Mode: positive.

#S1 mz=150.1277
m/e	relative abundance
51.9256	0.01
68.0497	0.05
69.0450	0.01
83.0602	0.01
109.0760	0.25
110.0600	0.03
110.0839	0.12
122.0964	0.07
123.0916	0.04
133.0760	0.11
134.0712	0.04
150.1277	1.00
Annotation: Composition C10H16N+; not identified further. RT = 11.2 min

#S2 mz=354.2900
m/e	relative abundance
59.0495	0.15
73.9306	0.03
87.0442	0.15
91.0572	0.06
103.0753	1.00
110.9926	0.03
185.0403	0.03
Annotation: Small ions: 103.0753 C5H11O2+, 87.0442 C4H7O2+, 59.0495 C3H7O+. RT = 11.5 min

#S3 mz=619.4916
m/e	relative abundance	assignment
57.0703	0.40	C4H9+
69.0701	0.09	C5H9+
71.0858	0.49	C5H11+
81.0699	0.13	C6H9+
83.0858	0.07	C6H11+
85.1012	0.25	C6H13+
95.0854	0.32	C7H11+
97.1013	0.07	C7H13+
99.0804	0.21	C6H11O+
109.1011	0.21	C8H13+
355.2855	0.09	C21H39O4+
391.2843	0.11
425.3633	0.09	C26H49O4+
619.4906	1.00	precursor
Annotation: Best ion formula, uncertain: C36H68NaO6+. RT = 11.3 min

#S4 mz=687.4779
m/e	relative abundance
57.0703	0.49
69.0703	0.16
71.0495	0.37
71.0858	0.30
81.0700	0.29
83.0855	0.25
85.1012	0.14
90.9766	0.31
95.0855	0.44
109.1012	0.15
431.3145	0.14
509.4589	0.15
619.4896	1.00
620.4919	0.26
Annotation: Small ions: 109.1012 C8H13+, 95.0855 C7H11+, 85.1012 C6H13+, 83.0855 C6H11+, 81.0700 C6H9+, 71.0858 C5H11+, 71.0495 C4H7O+, 69.0703 C5H9+, 57.0703 C4H9+. RT = 11.5 min

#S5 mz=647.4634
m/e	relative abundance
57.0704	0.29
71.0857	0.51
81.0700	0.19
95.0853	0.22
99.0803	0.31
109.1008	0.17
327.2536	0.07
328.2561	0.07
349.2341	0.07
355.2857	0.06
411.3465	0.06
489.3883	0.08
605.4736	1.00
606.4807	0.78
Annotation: Best ion formula, uncertain: C37H68KO6+. Another ion of the same compound would help confirm this. RT = 11.1 min

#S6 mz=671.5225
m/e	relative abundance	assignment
57.0703	0.89	C4H9+
67.0546	0.34	C5H7+
69.0701	0.41	C5H9+
71.0494	0.89	C4H7O+
71.0858	0.80	C5H11+
81.0699	0.73	C6H9+
83.0855	0.39	C6H11+
85.1013	0.39	C6H13+
95.0855	1.00	C7H11+
109.1012	0.42	C8H13+
369.3009	0.66	C22H41O4+
383.3159	0.47	C23H43O4+
397.3312	0.65	C24H45O4+
671.5214	0.93	precursor
Annotation: Best ion formula, uncertain: C40H72NaO6+. RT = 11.5 min

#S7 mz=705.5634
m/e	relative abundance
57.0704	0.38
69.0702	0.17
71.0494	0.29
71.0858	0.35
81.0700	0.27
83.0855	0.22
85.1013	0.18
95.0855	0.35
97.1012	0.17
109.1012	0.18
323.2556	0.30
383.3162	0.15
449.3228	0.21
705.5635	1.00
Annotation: Small ions: 109.1012 C8H13+, 97.1012 C7H13+, 95.0855 C7H11+, 85.1013 C6H13+, 83.0855 C6H11+, 81.0700 C6H9+, 71.0858 C5H11+, 71.0494 C4H7O+, 69.0702 C5H9+, 57.0704 C4H9+. RT = 11.2 min

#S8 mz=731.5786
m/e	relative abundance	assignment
57.0704	0.63	C4H9+
67.0547	0.37	C5H7+
69.0703	0.39	C5H9+
71.0858	0.54	C5H11+
81.0701	0.59	C6H9+
83.0856	0.33	C6H11+
85.1013	0.37	C6H13+
93.0698	0.22	C7H9+
95.0856	0.59	C7H11+
99.0805	0.20	C6H11O+
109.1015	0.40	C8H13+
321.2395	1.00	C18H34NaO3+
531.4017	0.22	C31H56NaO5+
731.5801	0.86	precursor
Annotation: Best ion formula, uncertain: C43H80NaO7+. RT = 11.5 min

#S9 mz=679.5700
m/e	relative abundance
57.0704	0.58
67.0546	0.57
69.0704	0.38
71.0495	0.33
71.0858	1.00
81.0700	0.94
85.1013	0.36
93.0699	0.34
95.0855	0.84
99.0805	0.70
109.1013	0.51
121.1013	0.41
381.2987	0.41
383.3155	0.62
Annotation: Small ions: 121.1013 C9H13+, 109.1013 C8H13+, 99.0805 C6H11O+, 95.0855 C7H11+, 93.0699 C7H9+, 85.1013 C6H13+, 81.0700 C6H9+, 71.0858 C5H11+, 71.0495 C4H7O+, 69.0704 C5H9+, 67.0546 C5H7+, 57.0704 C4H9+. Candidate ion formulas, none certain: C42H79O4S+ (score 0.17, explains 96%). RT = 11.3 min

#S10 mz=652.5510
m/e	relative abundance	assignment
57.0704	0.31	C4H9+
67.0546	0.37	C5H7+
69.0702	0.29	C5H9+
71.0494	0.84	C4H7O+
71.0858	0.28	C5H11+
81.0700	0.57	C6H9+
83.0857	0.26	C6H11+
95.0855	0.69	C7H11+
109.1012	0.40	C8H13+
353.2687	0.50	C21H37O4+
355.2845	1.00	C21H39O4+
407.3157	0.47	C25H43O4+
409.3316	0.25	C25H45O4+
547.4724	0.28	C35H63O4+
Annotation: Best ion formula, uncertain: C39H74NO6+. RT = 11.2 min

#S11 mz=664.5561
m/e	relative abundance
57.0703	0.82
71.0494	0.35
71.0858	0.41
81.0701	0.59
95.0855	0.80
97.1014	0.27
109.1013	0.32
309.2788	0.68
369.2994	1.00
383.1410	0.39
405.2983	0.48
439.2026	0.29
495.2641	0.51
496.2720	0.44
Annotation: Small ions: 109.1013 C8H13+, 97.1014 C7H13+, 95.0855 C7H11+, 81.0701 C6H9+, 71.0858 C5H11+, 71.0494 C4H7O+, 57.0703 C4H9+. RT = 11.0 min

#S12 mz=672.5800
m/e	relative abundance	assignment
57.0703	0.54	C4H9+
69.0702	0.21	C5H9+
71.0858	0.57	C5H11+
81.0700	0.30	C6H9+
83.0857	0.20	C6H11+
85.1012	0.32	C6H13+
95.0855	0.47	C7H11+
97.0648	0.48	C6H9O+
109.1011	0.28	C8H13+
123.1168	0.16	C9H15+
285.2415	0.23	C17H33O3+
313.2729	0.28	C19H37O3+
409.3320	0.22
523.4718	1.00	C33H63O4+
Annotation: Best ion formula, uncertain: C39H78NO7+. RT = 11.4 min

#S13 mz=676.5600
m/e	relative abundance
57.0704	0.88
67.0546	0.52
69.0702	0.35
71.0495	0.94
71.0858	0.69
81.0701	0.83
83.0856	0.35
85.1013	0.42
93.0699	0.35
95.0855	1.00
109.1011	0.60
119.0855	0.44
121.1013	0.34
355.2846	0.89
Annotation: Small ions: 121.1013 C9H13+, 119.0855 C9H11+, 109.1011 C8H13+, 95.0855 C7H11+, 93.0699 C7H9+, 85.1013 C6H13+, 83.0856 C6H11+, 81.0701 C6H9+, 71.0858 C5H11+, 71.0495 C4H7O+, 69.0702 C5H9+, 67.0546 C5H7+, 57.0704 C4H9+. RT = 11.0 min

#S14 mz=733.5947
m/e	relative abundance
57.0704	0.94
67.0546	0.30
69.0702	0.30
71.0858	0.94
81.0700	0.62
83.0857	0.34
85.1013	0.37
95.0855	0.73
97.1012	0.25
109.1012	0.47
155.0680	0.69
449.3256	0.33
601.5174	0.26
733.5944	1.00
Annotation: Small ions: 109.1012 C8H13+, 97.1012 C7H13+, 95.0855 C7H11+, 85.1013 C6H13+, 83.0857 C6H11+, 81.0700 C6H9+, 71.0858 C5H11+, 69.0702 C5H9+, 67.0546 C5H7+, 57.0704 C4H9+. RT = 11.3 min

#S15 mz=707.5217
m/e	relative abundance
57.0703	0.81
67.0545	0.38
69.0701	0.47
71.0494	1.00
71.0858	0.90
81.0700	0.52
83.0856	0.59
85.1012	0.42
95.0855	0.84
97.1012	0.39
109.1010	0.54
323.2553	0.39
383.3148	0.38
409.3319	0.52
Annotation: Small ions: 109.1010 C8H13+, 97.1012 C7H13+, 95.0855 C7H11+, 85.1012 C6H13+, 83.0856 C6H11+, 81.0700 C6H9+, 71.0858 C5H11+, 71.0494 C4H7O+, 69.0701 C5H9+, 67.0545 C5H7+, 57.0703 C4H9+. Candidate ion formulas, none certain: C43H72NaO6+ (score 0.15, explains 93%). RT = 11.2 min

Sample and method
Source given for the study: food fermentation metagenome
Instrument: Q Exactive
Preparation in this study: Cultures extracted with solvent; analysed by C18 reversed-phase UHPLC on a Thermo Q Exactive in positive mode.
Method: C18 RP-UHPLC positive, Q Exactive
Title: cheese cultures - Jan 2018
Keywords: cheese, bacteria, fungi, untargeted
MassIVE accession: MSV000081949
